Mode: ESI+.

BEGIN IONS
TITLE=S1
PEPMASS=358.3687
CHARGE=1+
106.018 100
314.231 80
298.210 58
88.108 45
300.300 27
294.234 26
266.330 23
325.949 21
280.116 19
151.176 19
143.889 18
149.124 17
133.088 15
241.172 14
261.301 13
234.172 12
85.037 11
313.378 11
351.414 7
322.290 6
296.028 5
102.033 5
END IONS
Ion formula probably C22H48NO2+. It comes off at 22.7 min.

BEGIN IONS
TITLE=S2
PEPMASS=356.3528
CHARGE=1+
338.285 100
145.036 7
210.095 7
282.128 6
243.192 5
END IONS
Ion formula probably C22H46NO2+. Some main peaks are unassigned, so the spectrum may be mixed. It comes off at 22.8 min.

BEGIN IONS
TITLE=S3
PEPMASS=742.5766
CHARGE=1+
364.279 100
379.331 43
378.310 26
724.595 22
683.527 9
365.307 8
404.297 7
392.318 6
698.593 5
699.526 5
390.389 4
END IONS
Ion formula probably C42H81NO7P+. A better scan would help confirm this. It comes off at 22.8 min.

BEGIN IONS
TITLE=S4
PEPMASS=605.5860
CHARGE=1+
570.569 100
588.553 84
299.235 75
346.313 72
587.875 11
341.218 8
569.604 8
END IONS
Reads as inorganic or metal-containing ion. A better scan would help confirm this. It comes off at 22.8 min.

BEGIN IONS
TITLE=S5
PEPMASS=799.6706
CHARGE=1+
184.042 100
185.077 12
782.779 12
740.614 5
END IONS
Ion formula probably C46H92N2O6P+. A better scan would help confirm this. It comes off at 22.9 min.

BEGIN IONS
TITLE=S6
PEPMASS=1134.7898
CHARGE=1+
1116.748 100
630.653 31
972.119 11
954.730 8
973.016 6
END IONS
Ion formula probably C60H112NO18+. A better scan would help confirm this. It comes off at 22.9 min.

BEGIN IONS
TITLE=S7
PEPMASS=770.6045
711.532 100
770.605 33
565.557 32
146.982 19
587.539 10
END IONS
Peaks explained: 711.532 C39H77NaO7P+, 587.539 C37H72NaO3+, 565.557 C37H73O3+, 146.982 C2H5NaO4P+. Likely formula C42H86NO7P ([M+Na]+, ion C42H86NNaO7P+). Class: Glycerophospholipids. It comes off at 22.9 min.

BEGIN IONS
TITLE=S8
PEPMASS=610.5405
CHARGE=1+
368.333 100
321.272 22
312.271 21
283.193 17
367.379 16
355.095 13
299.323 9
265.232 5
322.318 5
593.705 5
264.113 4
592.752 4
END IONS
Composition C37H72NO5+; not identified further. A better scan would help confirm this. It comes off at 22.9 min.

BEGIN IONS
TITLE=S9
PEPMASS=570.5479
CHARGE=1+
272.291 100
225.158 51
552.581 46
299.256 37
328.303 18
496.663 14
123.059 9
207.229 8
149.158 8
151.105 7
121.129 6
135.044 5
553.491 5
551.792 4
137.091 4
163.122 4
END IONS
Ion formula probably C35H72NO4+. A better scan would help confirm this. Some main peaks are unassigned, so the spectrum may be mixed. It comes off at 23.0 min.

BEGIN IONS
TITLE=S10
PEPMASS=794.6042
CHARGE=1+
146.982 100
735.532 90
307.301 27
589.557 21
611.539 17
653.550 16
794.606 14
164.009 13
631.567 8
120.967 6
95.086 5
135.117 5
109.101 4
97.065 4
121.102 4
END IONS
Peaks explained: 735.532 C41H77NaO7P+, 589.557 C39H73O3+, 307.301 C21H39O+, 146.982 C2H5NaO4P+. Tentatively the lipid PC O-36:2 (C44H86NO7P, [M+Na]+). It comes off at 23.0 min.

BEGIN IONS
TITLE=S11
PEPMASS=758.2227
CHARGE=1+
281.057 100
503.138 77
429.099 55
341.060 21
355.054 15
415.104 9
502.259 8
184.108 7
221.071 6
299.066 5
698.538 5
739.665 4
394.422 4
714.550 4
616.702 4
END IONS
Reads as siloxane background ion. A better scan would help confirm this. It comes off at 23.0 min.

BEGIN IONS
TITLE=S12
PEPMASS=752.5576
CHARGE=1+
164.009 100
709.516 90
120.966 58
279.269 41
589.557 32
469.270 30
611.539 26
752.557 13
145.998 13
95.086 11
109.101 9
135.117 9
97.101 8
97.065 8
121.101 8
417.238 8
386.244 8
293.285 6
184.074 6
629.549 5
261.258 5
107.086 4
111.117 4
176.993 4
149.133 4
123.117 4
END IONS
Ion formula probably C41H80NNaO7P+. Class: Glycerophospholipids. A better scan would help confirm this. It comes off at 23.1 min.

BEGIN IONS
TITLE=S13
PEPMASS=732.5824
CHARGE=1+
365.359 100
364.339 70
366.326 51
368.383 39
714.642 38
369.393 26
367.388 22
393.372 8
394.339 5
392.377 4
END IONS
Ion formula probably C41H81NO7P+. What was isolated is the M+2 isotope of that ion. It comes off at 23.1 min.

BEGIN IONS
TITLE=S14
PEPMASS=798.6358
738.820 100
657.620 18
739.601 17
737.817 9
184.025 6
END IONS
Ion formula probably C46H89NO7P+. A better scan would help confirm this. Some main peaks are unassigned, so the spectrum may be mixed. It comes off at 23.1 min.

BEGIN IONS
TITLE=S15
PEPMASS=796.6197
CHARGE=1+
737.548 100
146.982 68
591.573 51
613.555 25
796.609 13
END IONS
Ion formula probably C44H88NNaO7P+. Class: Glycerophospholipids. It comes off at 23.1 min.

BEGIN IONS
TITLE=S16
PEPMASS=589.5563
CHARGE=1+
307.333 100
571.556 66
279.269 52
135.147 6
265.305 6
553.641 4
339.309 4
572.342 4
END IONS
Ion formula probably C39H73O3+. A better scan would help confirm this. It comes off at 23.1 min.

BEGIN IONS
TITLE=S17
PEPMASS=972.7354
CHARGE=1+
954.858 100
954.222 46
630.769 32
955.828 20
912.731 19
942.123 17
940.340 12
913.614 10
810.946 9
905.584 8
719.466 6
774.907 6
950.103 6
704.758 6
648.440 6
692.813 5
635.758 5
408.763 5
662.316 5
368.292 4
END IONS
Ion formula probably C54H102NO13+. A better scan would help confirm this. It comes off at 23.2 min.

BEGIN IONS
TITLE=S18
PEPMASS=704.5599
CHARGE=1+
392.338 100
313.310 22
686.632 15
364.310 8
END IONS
Ion formula probably C39H79NO7P+. A better scan would help confirm this. It comes off at 23.2 min.

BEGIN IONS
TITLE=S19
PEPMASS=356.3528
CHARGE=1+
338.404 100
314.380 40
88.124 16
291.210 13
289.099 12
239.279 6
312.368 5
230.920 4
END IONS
Ion formula probably C22H46NO2+. Some main peaks are unassigned, so the spectrum may be mixed. It comes off at 23.2 min.

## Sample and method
Organism or sample type: Homo sapiens
Acquired on: LTQ Orbitrap Velos
Time: 48 h
Strain: HEK293T
Treatment: viral protein E plasmid
Material: cells
Project: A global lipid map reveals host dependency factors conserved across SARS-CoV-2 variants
